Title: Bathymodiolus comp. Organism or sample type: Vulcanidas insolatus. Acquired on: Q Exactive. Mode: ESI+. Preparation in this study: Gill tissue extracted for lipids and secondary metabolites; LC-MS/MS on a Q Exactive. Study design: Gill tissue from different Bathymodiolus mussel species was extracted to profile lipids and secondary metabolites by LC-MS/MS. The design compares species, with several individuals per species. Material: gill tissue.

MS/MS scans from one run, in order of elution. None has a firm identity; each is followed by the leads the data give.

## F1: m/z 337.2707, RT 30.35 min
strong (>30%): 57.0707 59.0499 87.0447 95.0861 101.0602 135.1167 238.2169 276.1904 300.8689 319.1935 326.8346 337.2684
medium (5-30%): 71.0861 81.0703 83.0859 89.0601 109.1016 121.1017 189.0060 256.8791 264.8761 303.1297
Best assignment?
Low-mass fragments fit 121.1017 C9H13+, 109.1016 C8H13+, 101.0602 C5H9O2+, 95.0861 C7H11+, 89.0601 C4H9O2+, 87.0447 C4H7O2+, 83.0859 C6H11+, 81.0703 C6H9+, 71.0861 C5H11+. Often a marker: 89.0601 (polyethylene glycol unit); isomers are possible.

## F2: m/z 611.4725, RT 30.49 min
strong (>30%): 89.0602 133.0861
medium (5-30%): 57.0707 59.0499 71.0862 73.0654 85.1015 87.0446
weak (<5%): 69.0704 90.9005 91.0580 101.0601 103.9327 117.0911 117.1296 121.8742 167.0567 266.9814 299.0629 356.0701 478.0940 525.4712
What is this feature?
[M+H]+ of C32H66O10; a weak lead is CCCCCCCCCCCCCCOCCOCCOCCOCCOCCOCCOCCOCCOCCO or something close to it. Class: Organooxygen compounds. Estimated probability 0.54.
Peak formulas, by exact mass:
- 57.0707 C4H9+
- 59.0499 C3H7O+
- 71.0862 C5H11+
- 73.0654 C4H9O+
- 85.1015 C6H13+
- 87.0446 C4H7O2+
- 89.0602 C4H9O2+
- 101.0601 C5H9O2+
- 133.0861 C6H13O3+
Structure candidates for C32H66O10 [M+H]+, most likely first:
- CCCCCCCCCCCCCCOCCOCCOCCOCCOCCOCCOCCOCCOCCO: 0.54
- other: 0.46

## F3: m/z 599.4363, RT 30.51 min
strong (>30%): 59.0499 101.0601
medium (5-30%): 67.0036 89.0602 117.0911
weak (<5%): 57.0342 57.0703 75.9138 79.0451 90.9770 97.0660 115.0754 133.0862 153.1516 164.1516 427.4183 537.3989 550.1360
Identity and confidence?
[M+H]+ of C30H62O11; a weak lead is CC(O)COC(C)COC(C)COC(C)COC(C)COCC(C)OCC(C)OCC(C)OCC(C)OCC(C)O or something close to it. Class: Organooxygen compounds. Estimated probability 0.52.
Peak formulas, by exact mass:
- 57.0342 C3H5O+
- 59.0499 C3H7O+
- 67.0036 H3O4+
- 89.0602 C4H9O2+
- 101.0601 C5H9O2+
- 117.0911 C6H13O2+
- 133.0862 C6H13O3+
Structure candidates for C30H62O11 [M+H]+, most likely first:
- PPG (10), CC(O)COC(C)COC(C)COC(C)COC(C)COC(C)COC(C)COC(C)COC(C)COC(C)CO: 0.30
- CC(O)COC(C)COC(C)COC(C)COC(C)COCC(C)OCC(C)OCC(C)OCC(C)OCC(C)O: 0.13
- other: 0.57

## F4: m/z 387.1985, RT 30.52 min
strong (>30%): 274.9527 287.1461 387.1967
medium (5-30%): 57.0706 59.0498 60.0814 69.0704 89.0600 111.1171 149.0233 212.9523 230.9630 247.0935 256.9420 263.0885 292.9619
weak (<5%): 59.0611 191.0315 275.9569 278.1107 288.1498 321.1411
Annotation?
Low-mass fragments fit 111.1171 C8H15+, 89.0600 C4H9O2+, 69.0704 C5H9+, 60.0814 C3H10N+, 59.0498 C3H7O+, 57.0706 C4H9+.

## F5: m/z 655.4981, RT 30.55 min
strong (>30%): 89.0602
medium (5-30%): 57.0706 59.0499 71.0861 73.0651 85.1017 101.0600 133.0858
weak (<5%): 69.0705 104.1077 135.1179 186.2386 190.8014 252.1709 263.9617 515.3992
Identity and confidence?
[M+H]+ of C34H70O11; a weak lead is CCCCCCCCCCCCCCOCCOCCOCCOCCOCCOCCOCCOCCOCCOCCO or something close to it. Class: Organooxygen compounds. Estimated probability 0.66.
Peak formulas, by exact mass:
- 57.0706 C4H9+
- 59.0499 C3H7O+
- 69.0705 C5H9+
- 71.0861 C5H11+
- 73.0651 C4H9O+
- 85.1017 C6H13+
- 89.0602 C4H9O2+
- 101.0600 C5H9O2+
- 133.0858 C6H13O3+
Structure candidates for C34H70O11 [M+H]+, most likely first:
- CCCCCCCCCCCCCCOCCOCCOCCOCCOCCOCCOCCOCCOCCOCCO: 0.66
- other: 0.34

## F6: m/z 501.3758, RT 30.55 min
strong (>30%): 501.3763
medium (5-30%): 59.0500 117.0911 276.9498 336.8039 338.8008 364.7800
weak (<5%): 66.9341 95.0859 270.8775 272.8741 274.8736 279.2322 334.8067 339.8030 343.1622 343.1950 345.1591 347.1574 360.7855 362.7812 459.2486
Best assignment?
Tentative composition C26H54NaO7+. This ion alone may not settle the call.

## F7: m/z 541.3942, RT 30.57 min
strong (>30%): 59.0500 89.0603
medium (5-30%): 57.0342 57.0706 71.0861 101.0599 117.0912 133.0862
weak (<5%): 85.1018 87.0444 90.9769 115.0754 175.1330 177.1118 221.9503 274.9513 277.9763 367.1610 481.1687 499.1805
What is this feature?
Likely PPG (9), CC(O)COC(C)COC(C)COC(C)COC(C)COC(C)COC(C)COC(C)COC(C)CO or a close isomer (C27H56O10, [M+H]+). Class: Organooxygen compounds. Estimated probability 0.78.
Peak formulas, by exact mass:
- 57.0342 C3H5O+
- 57.0706 C4H9+
- 59.0500 C3H7O+
- 71.0861 C5H11+
- 89.0603 C4H9O2+
- 101.0599 C5H9O2+
- 117.0912 C6H13O2+
- 133.0862 C6H13O3+
Structure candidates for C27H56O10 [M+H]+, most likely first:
- PPG (9), CC(O)COC(C)COC(C)COC(C)COC(C)COC(C)COC(C)COC(C)COC(C)CO: 0.50
- other: 0.50

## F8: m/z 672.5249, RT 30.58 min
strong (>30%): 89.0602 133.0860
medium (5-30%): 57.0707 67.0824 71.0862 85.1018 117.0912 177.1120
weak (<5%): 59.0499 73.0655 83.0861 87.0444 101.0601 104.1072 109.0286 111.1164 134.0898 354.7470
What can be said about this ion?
[M+NH4]+ of C34H70O11; a weak lead is CCCCCCCCCCCCCCOCCOCCOCCOCCOCCOCCOCCOCCOCCOCCO or something close to it. Class: Organooxygen compounds. Estimated probability 0.59.
Peak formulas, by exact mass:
- 57.0707 C4H9+
- 71.0862 C5H11+
- 85.1018 C6H13+
- 87.0444 C4H7O2+
- 89.0602 C4H9O2+
- 101.0601 C5H9O2+
- 117.0912 C6H13O2+
- 133.0860 C6H13O3+
- 177.1120 C8H17O4+
Structure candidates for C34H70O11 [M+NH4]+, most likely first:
- CCCCCCCCCCCCCCOCCOCCOCCOCCOCCOCCOCCOCCOCCOCCO: 0.59
- other: 0.41

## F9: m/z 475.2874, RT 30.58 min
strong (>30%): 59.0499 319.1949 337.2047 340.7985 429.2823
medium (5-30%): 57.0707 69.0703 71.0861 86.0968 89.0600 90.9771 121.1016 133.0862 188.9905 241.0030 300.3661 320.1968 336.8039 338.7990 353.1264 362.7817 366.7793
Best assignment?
Losses from the precursor: CH2O2 to 429.2823. Low-mass fragments fit 133.0862 C6H13O3+, 121.1016 C9H13+, 89.0600 C4H9O2+, 86.0968 C5H12N+, 71.0861 C5H11+, 69.0703 C5H9+, 59.0499 C3H7O+. Often a marker: 89.0600 (polyethylene glycol unit); isomers are possible.

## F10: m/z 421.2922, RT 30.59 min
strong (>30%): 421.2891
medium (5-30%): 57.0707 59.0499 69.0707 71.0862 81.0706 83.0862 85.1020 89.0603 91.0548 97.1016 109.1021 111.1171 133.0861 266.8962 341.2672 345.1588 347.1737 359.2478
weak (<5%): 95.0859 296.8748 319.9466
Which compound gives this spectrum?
Low-mass fragments fit 133.0861 C6H13O3+, 111.1171 C8H15+, 97.1016 C7H13+, 95.0859 C7H11+, 91.0548 C7H7+, 89.0603 C4H9O2+, 85.1020 C6H13+, 83.0862 C6H11+, 81.0706 C6H9+, 71.0862 C5H11+. Often a marker: 133.0861 (polyethylene glycol unit), 91.0548 (benzyl or tropylium), 89.0603 (polyethylene glycol unit); isomers are possible.

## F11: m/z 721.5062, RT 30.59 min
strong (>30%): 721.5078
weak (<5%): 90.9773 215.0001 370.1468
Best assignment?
Composition C36H74NaO12+; not identified further. This ion alone may not settle the call.

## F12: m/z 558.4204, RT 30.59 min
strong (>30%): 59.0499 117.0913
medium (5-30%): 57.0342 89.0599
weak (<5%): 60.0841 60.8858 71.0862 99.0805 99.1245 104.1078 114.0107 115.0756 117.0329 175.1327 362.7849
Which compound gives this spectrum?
[M+NH4]+ of C27H56O10; best candidate, uncertain: PPG (9), CC(O)COC(C)COC(C)COC(C)COC(C)COC(C)COC(C)COC(C)COC(C)CO. Class: Organooxygen compounds. Estimated probability 0.58.
Peak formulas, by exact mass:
- 57.0342 C3H5O+
- 59.0499 C3H7O+
- 89.0599 C4H9O2+
- 117.0913 C6H13O2+
- 175.1327 C9H19O3+
Structure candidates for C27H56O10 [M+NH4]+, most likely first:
- PPG (9), CC(O)COC(C)COC(C)COC(C)COC(C)COC(C)COC(C)COC(C)COC(C)CO: 0.58
- other: 0.42

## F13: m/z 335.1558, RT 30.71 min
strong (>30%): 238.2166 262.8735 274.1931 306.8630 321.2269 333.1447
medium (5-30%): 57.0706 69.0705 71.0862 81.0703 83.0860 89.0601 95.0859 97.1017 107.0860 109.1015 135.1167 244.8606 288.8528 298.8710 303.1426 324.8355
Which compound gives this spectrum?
Low-mass fragments fit 135.1167 C10H15+, 109.1015 C8H13+, 107.0860 C8H11+, 97.1017 C7H13+, 95.0859 C7H11+, 89.0601 C4H9O2+, 83.0860 C6H11+, 81.0703 C6H9+, 71.0862 C5H11+, 69.0705 C5H9+.

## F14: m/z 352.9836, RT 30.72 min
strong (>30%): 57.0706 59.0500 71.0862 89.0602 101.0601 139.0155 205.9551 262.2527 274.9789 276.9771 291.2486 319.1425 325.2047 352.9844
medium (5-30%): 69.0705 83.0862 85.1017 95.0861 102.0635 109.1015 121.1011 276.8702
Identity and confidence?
Low-mass fragments fit 121.1011 C9H13+, 109.1015 C8H13+, 101.0601 C5H9O2+, 95.0861 C7H11+, 89.0602 C4H9O2+, 85.1017 C6H13+, 83.0862 C6H11+, 71.0862 C5H11+, 69.0705 C5H9+, 57.0706 C4H9+. Often a marker: 89.0602 (polyethylene glycol unit); isomers are possible.

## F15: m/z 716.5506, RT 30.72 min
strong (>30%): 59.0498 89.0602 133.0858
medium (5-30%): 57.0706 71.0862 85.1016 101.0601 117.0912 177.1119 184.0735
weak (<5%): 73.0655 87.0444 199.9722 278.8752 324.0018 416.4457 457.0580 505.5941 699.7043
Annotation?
[M+NH4]+ of C36H74O12; a weak lead is CCCCCCCCCCCCCCOCCOCCOCCOCCOCCOCCOCCOCCOCCOCCOCCO or something close to it. Class: Organooxygen compounds. Estimated probability 0.54.
Peak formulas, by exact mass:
- 57.0706 C4H9+
- 59.0498 C3H7O+
- 71.0862 C5H11+
- 73.0655 C4H9O+
- 85.1016 C6H13+
- 87.0444 C4H7O2+
- 89.0602 C4H9O2+
- 101.0601 C5H9O2+
- 117.0912 C6H13O2+
- 133.0858 C6H13O3+
- 177.1119 C8H17O4+
Structure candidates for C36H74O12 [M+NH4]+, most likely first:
- CCCCCCCCCCCCCCOCCOCCOCCOCCOCCOCCOCCOCCOCCOCCOCCO: 0.54
- other: 0.46
